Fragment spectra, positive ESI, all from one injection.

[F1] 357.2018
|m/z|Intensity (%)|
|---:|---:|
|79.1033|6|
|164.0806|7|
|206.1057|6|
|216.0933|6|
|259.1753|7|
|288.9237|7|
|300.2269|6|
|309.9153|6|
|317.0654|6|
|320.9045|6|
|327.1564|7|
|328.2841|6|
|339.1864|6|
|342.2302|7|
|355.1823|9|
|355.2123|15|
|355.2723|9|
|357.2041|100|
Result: Ion formula probably C20H30NaO4+. This ion alone may not settle the call. RT = 263 s

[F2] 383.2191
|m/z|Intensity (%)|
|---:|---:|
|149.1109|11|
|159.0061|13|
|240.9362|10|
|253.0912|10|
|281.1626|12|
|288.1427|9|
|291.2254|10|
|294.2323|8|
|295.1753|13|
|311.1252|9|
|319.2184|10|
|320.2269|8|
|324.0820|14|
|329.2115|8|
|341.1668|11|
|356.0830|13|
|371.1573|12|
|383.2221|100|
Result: Ion formula probably C22H32NaO4+. This ion alone may not settle the call. Some main peaks are unassigned, so the spectrum may be mixed. RT = 335 s

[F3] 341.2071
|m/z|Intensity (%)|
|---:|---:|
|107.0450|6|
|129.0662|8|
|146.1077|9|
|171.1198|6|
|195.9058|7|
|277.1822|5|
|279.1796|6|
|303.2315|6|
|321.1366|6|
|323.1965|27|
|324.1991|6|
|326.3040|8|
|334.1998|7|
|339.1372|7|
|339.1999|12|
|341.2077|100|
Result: Losses from the precursor: H2O to 323.1965. Ion formula probably C20H30NaO3+. This ion alone may not settle the call. RT = 337 s

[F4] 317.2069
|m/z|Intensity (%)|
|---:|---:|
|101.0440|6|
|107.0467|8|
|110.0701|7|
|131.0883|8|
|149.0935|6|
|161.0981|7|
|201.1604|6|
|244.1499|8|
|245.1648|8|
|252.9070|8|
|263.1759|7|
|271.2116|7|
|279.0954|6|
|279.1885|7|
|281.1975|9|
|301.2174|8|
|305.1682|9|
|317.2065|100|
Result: Losses from the precursor: 3 H2O to 263.1759. Ion formula probably C18H30NaO3+. This ion alone may not settle the call. RT = 376 s

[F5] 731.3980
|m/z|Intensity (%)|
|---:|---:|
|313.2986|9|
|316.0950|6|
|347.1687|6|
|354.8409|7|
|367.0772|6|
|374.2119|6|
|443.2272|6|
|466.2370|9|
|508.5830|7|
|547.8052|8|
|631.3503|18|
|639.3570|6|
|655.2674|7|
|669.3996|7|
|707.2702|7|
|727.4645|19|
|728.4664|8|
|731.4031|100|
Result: Ion formula probably C38H60NaO12+. RT = 394 s

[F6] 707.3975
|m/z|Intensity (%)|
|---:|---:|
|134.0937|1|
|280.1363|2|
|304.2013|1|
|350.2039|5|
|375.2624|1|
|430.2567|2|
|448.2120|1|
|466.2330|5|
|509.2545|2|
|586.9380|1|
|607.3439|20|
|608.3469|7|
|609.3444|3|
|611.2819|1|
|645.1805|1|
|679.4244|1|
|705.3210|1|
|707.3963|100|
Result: Ion formula probably C36H60NaO12+. RT = 412 s

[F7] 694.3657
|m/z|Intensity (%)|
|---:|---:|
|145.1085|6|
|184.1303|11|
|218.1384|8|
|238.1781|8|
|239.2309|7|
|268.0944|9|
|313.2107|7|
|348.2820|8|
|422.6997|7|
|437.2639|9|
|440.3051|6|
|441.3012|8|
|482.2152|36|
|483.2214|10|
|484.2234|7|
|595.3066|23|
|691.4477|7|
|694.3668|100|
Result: Tentatively palmyramide A, CCCC1OC(=O)C(C(C)C)N=C(O)C(C(C)C)N(C)C(=O)C2CCCN2C(=O)C(Cc2ccccc2)OC(=O)C(C)OC(=O)C1(C)C or a related isomer (C36H53N3O9, [M+Na]+). A better scan would help confirm this. RT = 439 s.
Structure candidates for C36H53N3O9 [M+Na]+, most likely first: palmyramide A, CCCC1OC(=O)C(C(C)C)N=C(O)C(C(C)C)N(C)C(=O)C2CCCN2C(=O)C(Cc2ccccc2)OC(=O)C(C)OC(=O)C1(C)C, p=27%; not listed, p=73%

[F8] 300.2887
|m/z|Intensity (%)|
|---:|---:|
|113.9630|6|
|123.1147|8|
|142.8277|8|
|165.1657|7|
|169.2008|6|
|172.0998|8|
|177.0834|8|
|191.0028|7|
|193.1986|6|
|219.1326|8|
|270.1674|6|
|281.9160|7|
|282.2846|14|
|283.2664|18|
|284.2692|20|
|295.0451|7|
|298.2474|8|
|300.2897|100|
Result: Ion formula probably C18H38NO2+. RT = 444 s

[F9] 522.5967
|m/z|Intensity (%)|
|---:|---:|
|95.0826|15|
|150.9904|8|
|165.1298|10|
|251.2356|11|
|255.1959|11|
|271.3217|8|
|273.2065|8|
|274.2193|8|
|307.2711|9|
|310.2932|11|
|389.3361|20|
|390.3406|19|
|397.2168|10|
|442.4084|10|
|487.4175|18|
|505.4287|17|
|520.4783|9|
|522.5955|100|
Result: Ion formula probably C36H76N+. A better scan would help confirm this. Some main peaks are unassigned, so the spectrum may be mixed. RT = 543 s

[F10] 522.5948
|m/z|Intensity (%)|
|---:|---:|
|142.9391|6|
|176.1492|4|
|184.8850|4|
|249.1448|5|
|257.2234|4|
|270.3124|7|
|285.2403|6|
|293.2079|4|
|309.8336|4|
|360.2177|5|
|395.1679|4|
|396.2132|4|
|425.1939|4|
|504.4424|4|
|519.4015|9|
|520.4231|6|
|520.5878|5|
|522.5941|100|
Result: Ion formula probably C36H76N+. A better scan would help confirm this. RT = 564 s

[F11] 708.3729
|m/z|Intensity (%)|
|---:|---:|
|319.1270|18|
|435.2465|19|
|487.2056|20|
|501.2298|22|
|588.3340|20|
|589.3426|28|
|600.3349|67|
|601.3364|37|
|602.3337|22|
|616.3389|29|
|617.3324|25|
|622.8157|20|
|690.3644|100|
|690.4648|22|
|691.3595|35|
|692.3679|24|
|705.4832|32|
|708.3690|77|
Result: Losses from the precursor: H2O to 690.3644. Ion formula probably C41H50N5O6+. A better scan would help confirm this. RT = 579 s

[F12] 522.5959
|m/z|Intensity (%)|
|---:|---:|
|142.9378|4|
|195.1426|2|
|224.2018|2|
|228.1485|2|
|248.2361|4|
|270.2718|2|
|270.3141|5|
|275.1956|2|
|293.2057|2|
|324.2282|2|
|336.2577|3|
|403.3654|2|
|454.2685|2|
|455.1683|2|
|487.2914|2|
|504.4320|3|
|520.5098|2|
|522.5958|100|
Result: Ion formula probably C36H76N+. RT = 591 s

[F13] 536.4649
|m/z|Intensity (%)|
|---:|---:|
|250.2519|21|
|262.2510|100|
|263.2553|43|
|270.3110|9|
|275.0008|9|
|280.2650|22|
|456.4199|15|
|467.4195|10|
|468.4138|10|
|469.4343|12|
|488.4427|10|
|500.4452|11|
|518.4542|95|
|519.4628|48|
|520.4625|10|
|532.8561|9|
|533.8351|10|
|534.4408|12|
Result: Losses from the precursor: H2O to 518.4542, 2 H2O to 500.4452. Tentatively the lipid Cer 33:3;O3 (C33H61NO4, [M+H]+). RT = 603 s

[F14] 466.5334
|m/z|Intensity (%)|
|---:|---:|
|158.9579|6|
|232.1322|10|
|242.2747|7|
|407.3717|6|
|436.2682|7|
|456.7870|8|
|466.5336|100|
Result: Ion formula probably C32H68N+. A better scan would help confirm this. RT = 624 s

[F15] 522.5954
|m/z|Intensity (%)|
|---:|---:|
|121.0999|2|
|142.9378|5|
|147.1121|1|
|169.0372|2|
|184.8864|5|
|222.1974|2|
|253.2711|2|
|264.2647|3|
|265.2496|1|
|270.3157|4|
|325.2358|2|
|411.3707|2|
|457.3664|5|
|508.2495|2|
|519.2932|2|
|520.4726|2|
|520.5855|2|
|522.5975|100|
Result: Ion formula probably C36H76N+. A better scan would help confirm this. RT = 645 s

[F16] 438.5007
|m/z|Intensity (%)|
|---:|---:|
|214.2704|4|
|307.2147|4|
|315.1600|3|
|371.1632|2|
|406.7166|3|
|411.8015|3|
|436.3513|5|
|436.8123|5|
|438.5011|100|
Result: Ion formula probably C30H64N+. A better scan would help confirm this. RT = 677 s

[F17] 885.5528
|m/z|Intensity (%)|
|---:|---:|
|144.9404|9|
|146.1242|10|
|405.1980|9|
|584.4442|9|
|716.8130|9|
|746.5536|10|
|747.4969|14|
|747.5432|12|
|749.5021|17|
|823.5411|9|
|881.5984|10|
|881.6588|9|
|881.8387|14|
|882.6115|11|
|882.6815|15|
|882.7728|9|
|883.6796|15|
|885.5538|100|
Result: Ion formula probably C55H73N4O6+. This ion alone may not settle the call. RT = 683 s

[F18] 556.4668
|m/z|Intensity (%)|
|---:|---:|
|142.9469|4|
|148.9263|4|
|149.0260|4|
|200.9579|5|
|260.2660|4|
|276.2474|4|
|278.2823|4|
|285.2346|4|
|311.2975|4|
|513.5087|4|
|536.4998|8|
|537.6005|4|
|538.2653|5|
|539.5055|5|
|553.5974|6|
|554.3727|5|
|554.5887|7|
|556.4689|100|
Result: Ion formula probably C34H63NNaO3+. This ion alone may not settle the call. RT = 728 s

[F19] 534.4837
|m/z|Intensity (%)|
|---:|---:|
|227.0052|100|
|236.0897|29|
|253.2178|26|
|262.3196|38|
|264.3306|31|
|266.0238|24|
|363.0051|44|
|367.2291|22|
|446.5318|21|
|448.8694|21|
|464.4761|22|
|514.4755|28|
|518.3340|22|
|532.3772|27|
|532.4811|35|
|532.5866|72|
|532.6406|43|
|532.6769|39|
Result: Composition C32H65NNaO3+; not identified further. This ion alone may not settle the call. RT = 744 s

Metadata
Sample origin: Cyanobacteria
Instrument: maXis
Preparation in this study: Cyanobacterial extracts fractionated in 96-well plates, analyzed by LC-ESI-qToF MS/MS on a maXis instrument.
Method: LC-ESI-qToF MS/MS, maXis
Dataset: Cyanobacteria
